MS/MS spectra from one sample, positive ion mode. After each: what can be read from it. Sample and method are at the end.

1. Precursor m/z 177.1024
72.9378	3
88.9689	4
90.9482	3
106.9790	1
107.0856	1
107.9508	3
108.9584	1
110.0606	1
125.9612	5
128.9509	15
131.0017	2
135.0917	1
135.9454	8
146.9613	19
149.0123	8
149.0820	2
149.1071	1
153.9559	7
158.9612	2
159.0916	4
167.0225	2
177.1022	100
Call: Tentative composition C10H13N2O+. This ion alone may not settle the call. Elutes at 4.6 min.

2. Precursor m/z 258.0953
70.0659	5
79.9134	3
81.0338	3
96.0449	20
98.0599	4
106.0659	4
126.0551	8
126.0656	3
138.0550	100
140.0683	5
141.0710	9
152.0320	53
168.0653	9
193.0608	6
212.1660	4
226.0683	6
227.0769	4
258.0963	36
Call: Tentative composition C14H13N2O3+. What was isolated is the M+1 isotope of that ion. Confidence 0.63. Elutes at 4.6 min.

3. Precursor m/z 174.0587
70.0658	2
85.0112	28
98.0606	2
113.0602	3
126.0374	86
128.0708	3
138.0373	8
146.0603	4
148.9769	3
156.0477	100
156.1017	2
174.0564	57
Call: Mass differences fit H2O to 156.0477. Formula candidates: C7H12NO2S+, score 0.61. Under C7H12NO2S+: peaks explained: 156.0477 C7H10NOS+, 138.0373 C7H8NS+, 126.0374 C6H8NS+, 85.0112 C4H5S+. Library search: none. Elutes at 4.6 min.

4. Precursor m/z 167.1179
70.0658	100	C4H8N+ (C5H7NO lost)
79.0547	13	C6H7+ (C3H8N2O lost)
81.0341	17	C5H5O+ (C4H10N2 lost)
81.0705	14	C6H9+ (C3H6N2O lost)
85.0289	16
85.0766	37	C4H9N2+ (C5H6O lost)
95.0497	19	C6H7O+ (C3H8N2 lost)
95.0859	21	C7H11+ (C2H4N2O lost)
98.0606	42	C5H8NO+ (C4H7N lost)
109.0288	17
109.0650	27	C7H9O+ (C2H6N2 lost)
110.0606	13	C6H8NO+ (C3H7N lost)
111.0442	16
113.0235	17
123.0442	51
123.0553	23	C6H7N2O+ (C3H8 lost)
123.0805	28	C8H11O+ (CH4N2 lost)
127.0869	14	C6H11N2O+ (C3H4 lost)
141.0750	14
141.1021	13	C7H13N2O+ (C2H2 lost)
151.0487	31
151.0867	23	C8H11N2O+ (CH4 lost)
Call: Tentative composition C9H15N2O+. Confidence 0.65. Elutes at 4.6 min.

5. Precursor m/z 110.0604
80.0501	1	C5H6N+ (CH2O lost)
81.0341	28	C5H5O+ (CH3N lost)
82.0374	27
82.0657	7	C5H8N+ (CO lost)
83.0498	1
87.0047	1
92.0500	4	C6H6N+ (H2O lost)
93.0340	1
100.0247	1
101.0076	5
105.0038	1
110.0604	100	precursor
Call: C6H8NO+; most likely C6H7NO as [M+H]+. No structure assigned. Confidence 0.72. Elutes at 4.6 min.

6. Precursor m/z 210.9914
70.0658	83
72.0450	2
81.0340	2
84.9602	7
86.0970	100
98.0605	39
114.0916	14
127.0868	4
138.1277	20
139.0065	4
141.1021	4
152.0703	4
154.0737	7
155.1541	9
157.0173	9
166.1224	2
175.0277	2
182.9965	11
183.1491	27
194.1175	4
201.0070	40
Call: Mass differences fit CO to 182.9965. No formula scored well. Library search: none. Elutes at 4.7 min.

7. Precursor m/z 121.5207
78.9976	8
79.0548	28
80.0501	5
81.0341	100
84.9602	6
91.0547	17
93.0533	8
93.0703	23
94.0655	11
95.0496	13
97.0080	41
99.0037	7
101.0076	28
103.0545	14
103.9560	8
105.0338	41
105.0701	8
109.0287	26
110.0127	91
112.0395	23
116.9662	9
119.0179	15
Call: No formula scored well. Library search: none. Elutes at 4.7 min.

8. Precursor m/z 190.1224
81.0342	33	C5H5O+
90.9481	30
105.0703	27	C8H9+ (C4H7NO lost)
109.0284	19
118.0656	20	C8H8N+ (C4H8O lost)
120.0808	19	C8H10N+ (C4H6O lost)
122.0602	21	C7H8NO+ (C5H8 lost)
132.0807	16	C9H10N+ (C3H6O lost)
132.9582	16
133.0649	37	C9H9O+ (C3H7N lost)
133.9667	25
136.0754	16	C8H10NO+ (C4H6 lost)
137.0711	23
146.0604	50	C9H8NO+ (C3H8 lost)
146.0963	100	C10H12N+ (C2H4O lost)
148.0759	29	C9H10NO+ (C3H6 lost)
150.0553	49
151.9767	62
164.0704	16
164.1068	25	C10H14NO+ (C2H2 lost)
174.0547	23
174.0907	99	C11H12NO+ (CH4 lost)
Call: Tentative composition C12H16NO+. Confidence 0.86. Elutes at 4.7 min.

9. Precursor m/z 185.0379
70.0657	4
80.0501	7	C5H6N+
81.0706	4	C6H9+
84.0450	57	C4H6NO+
85.0289	5	C4H5O2+
86.0606	4
96.0449	8	C5H6NO+ (C2H3NOS lost)
98.0605	13	C5H8NO+ (C2HNOS lost)
108.0450	4
114.0553	11	C5H8NO2+ (C2HNS lost)
124.0395	9	C6H6NO2+ (CH3NS lost)
124.0760	6
126.0552	100	C6H8NO2+ (CHNS lost)
138.0550	6	C7H8NO2+ (HNS lost)
140.0361	6
140.0706	8
142.0521	7
144.0656	28
152.0038	4
153.0079	20
168.0307	55
168.0649	11
Call: C7H9N2O2S+; most likely C7H8N2O2S as [M+H]+. No structure assigned. A better scan would help confirm this. Confidence 0.88. Elutes at 4.7 min.

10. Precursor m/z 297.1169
110.0214	5	C3H5NNaO2+
127.0479	4
138.0644	3
153.0275	4	C4H6N2NaO3+
154.0476	33	C5H9NNaO3+
163.0477	17	C6H8N2NaO2+
165.0773	3
179.0792	6	C7H12N2NaO2+
184.0692	6	C5H11N3NaO3+
193.0587	4	C7H10N2NaO3+
194.0901	9	C7H13N3NaO2+
222.0849	36	C8H13N3NaO3+ (C2H5NO2 lost)
223.0690	16	C8H12N2NaO4+ (C2H6N2O lost)
237.1339	6
240.0953	37	C8H15N3NaO4+ (C2H3NO lost)
266.0746	100	C9H13N3NaO5+ (CH5N lost)
297.1180	78	precursor
Call: Tentative composition C10H18N4NaO5+. Confidence 0.65. Elutes at 4.7 min.
Structure candidates for C10H18N4O5 [M+Na]+, most likely first: CNC(=O)NCC(NC(=O)CCNC(C)=O)C(=O)O (in silico): 13% | something else: 87%

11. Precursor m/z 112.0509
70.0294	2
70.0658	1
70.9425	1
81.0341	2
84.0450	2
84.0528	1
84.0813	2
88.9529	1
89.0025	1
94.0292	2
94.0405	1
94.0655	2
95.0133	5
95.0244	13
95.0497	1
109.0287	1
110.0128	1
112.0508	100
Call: C4H6N3O+; most likely C4H5N3O as [M+H]+. No structure assigned. Elutes at 4.8 min.

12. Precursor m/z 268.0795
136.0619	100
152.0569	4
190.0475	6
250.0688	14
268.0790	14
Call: Mass differences fit H2O to 250.0688. Small ions: 136.0619 C5H6N5+. Often a marker: 136.0619 (protonated adenine); isomers are possible. No formula scored well. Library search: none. Elutes at 4.8 min.

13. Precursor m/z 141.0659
70.0658	96	C4H8N+ (C2HNO2 lost)
72.0814	6
81.0341	9	C5H5O+ (CH4N2O lost)
81.0704	4
82.0736	2
95.0496	8
95.0608	6	C5H7N2+ (CH2O2 lost)
95.0861	9
96.0893	10
98.0605	4
99.0557	3
112.9672	3
113.0712	100	C5H9N2O+ (CO lost)
116.9725	10
117.9665	5
123.0442	7
123.0554	4
123.0807	3
124.0395	3
124.0839	4
135.9564	3
141.0659	56	precursor
Call: C6H9N2O2+; most likely C6H8N2O2 as [M+H]+. No structure assigned. Confidence 0.81. Elutes at 4.9 min.

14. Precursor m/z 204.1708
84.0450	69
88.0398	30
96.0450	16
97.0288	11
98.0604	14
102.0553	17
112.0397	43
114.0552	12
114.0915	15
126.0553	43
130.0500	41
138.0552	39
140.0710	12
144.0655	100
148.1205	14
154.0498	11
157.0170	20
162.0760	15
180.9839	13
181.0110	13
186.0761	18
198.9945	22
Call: Small ions: 114.0915 C6H12NO+, 102.0553 C4H8NO2+, 88.0398 C3H6NO2+. No formula scored well. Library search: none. Elutes at 4.9 min.

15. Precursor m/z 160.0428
72.9378	12
81.0579	7
81.0704	11	C6H9+ (HNO2S lost)
86.0606	15	C4H8NO+ (C2H2OS lost)
88.0221	100	C3H6NS+ (C3H4O2 lost)
90.9482	10
96.0448	6	C5H6NO+ (CH4OS lost)
108.9585	4
112.0218	29	C5H6NS+ (CH4O2 lost)
113.9639	35
114.0375	85	C5H8NS+ (CH2O2 lost)
114.1279	4
118.0653	8
124.0758	4
130.1227	18
131.9743	25
132.0478	9	C5H10NOS+ (CO lost)
132.0804	4
142.0323	3
142.1226	16
147.9633	4
160.0425	64	precursor
Call: Tentative composition C6H10NO2S+. Confidence 0.63. Elutes at 5.2 min.

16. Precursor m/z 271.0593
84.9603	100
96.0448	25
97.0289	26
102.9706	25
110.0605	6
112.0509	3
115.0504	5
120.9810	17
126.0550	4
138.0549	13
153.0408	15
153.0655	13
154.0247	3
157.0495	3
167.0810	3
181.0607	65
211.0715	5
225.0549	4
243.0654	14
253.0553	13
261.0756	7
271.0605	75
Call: Mass differences fit CO to 243.0654. Small ions: 138.0549 C7H8NO2+, 110.0605 C6H8NO+, 97.0289 C5H5O2+, 96.0448 C5H6NO+. No formula scored well. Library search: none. Elutes at 5.2 min.

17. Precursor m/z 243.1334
72.0454	18	C3H6NO+
72.0814	21	C4H10N+
82.0658	21	C5H8N+
84.0453	13	C4H6NO+
84.0817	17	C5H10N+
86.0970	43	C5H12N+
95.0132	20	C5H3O2+
97.0293	10	C5H5O2+
98.0607	9	C5H8NO+
100.0760	52	C5H10NO+
112.0999	10
120.0453	12	C7H6NO+
130.0503	21	C5H8NO3+
138.0556	16	C7H8NO2+
142.0869	17	C7H12NO2+
186.9678	36
197.1284	20	C10H17N2O2+ (CH2O2 lost)
201.0867	9	C8H13N2O4+ (C3H6 lost)
204.9796	19
215.1388	100	C10H19N2O3+ (CO lost)
225.1246	13	C11H17N2O3+ (H2O lost)
243.1358	20	precursor
Call: C11H19N2O4+; most likely C11H18N2O4 as [M+H]+. No structure assigned. Confidence 0.78. Elutes at 5.3 min.

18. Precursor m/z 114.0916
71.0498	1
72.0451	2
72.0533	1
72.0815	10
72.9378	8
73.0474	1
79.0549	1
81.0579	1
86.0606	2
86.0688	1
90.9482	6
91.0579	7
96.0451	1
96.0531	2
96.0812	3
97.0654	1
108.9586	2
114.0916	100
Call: C6H12NO+; most likely C6H11NO as [M+H]+. No structure assigned. Elutes at 5.3 min.

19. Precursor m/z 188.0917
71.0499	30	C4H7O+
72.0451	6	C3H6NO+
84.0450	27	C4H6NO+
90.0555	14	C3H8NO2+ (C5H6O2 lost)
96.0813	12	C6H10N+ (C2H4O4 lost)
100.0762	7	C5H10NO+ (C3H4O3 lost)
113.0001	48
114.0035	16
124.0760	13	C7H10NO+ (CH2O2 + H2O lost)
128.0708	100	C6H10NO2+ (C2H4O2 lost)
128.1069	3
142.0864	15	C7H12NO2+ (CH2O2 lost)
160.0757	4
160.0968	6	C7H14NO3+ (CO lost)
160.9533	15
170.0596	3
170.0812	48	C8H12NO3+ (H2O lost)
188.0914	18	precursor
Call: C8H14NO4+; most likely C8H13NO4 as [M+H]+. No structure assigned. Confidence 0.71. Elutes at 5.3 min.

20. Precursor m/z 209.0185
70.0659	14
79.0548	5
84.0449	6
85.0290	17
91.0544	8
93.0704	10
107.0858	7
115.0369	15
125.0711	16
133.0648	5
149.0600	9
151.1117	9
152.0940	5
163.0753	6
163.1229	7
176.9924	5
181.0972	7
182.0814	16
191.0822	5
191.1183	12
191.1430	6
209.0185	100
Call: Mass differences fit CH4O to 176.9924. Small ions: 84.0449 C4H6NO+. Often a marker: 84.0449 (glutamate or glutamine fragment); isomers are possible. No formula scored well. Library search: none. Elutes at 5.3 min.

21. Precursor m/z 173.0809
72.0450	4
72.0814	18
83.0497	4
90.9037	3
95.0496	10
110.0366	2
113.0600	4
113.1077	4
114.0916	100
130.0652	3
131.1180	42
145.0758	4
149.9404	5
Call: Tentative composition C8H13O4+. The call may need more than this one scan. Some main peaks are unassigned, so the spectrum may be mixed. Elutes at 5.3 min.

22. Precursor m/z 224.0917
91.0547	5	C7H7+
110.0604	13	C6H8NO+
112.0763	5	C6H10NO+
122.0602	8	C7H8NO+
133.0528	5	C8H7NO+•
136.0760	7	C8H10NO+ (C3H4O3 lost)
146.0601	17	C9H8NO+ (C2H6O3 lost)
151.0622	5	C8H9NO2+•
155.9749	7
158.0810	9	C7H12NO3+ (C4H2O lost)
164.0701	24	C9H10NO2+ (C2H4O2 lost)
176.0690	7
178.0730	8
178.0868	16	C10H12NO2+ (CH2O2 lost)
178.1227	11
188.0706	4	C11H10NO2+ (2 H2O lost)
193.0965	4
206.0642	8
206.0812	39	C11H12NO3+ (H2O lost)
206.1006	8
206.1181	10
224.0918	100	precursor
Call: C11H14NO4+; most likely C11H13NO4 as [M+H]+. No structure assigned. Confidence 0.74. Elutes at 5.4 min.

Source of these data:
Species: Streptomyces scabies
Acquired on: Q Exactive
Genotype: wild type
Medium: MYM
Extract: methanol
Study: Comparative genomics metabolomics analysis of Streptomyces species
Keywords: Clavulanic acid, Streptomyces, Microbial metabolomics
